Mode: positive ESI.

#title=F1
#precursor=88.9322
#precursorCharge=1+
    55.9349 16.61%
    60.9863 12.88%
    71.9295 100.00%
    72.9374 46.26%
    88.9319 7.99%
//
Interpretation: Reads as inorganic or metal-containing ion. RT = 18.0 min

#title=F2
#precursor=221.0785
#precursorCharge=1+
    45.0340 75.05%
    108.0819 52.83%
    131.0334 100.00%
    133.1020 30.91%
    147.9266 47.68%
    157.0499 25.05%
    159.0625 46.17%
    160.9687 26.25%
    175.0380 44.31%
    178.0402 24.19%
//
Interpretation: Tentative composition C10H14NaO4+. Much of the strong signal is not assigned to this ion. RT = 18.2 min

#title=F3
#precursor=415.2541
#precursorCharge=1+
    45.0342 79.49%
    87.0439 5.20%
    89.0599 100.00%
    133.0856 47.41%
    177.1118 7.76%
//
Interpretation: [M+H]+ of C18H38O10; a weak lead is Nonaethylene glycol, OCCOCCOCCOCCOCCOCCOCCOCCOCCO or something close to it. Likely class: Organooxygen compounds. RT = 18.3 min.
Peak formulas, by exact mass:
- 177.1118 C8H17O4+
- 133.0856 C6H13O3+
- 89.0599 C4H9O2+
- 87.0439 C4H7O2+
- 45.0342 C2H5O+
Ranked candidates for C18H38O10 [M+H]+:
- Nonaethylene glycol, OCCOCCOCCOCCOCCOCCOCCOCCOCCO, p=0.36
- other, p=0.64

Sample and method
Species: Homo sapiens
MS platform: 6545 Q-TOF LC/MS
Project: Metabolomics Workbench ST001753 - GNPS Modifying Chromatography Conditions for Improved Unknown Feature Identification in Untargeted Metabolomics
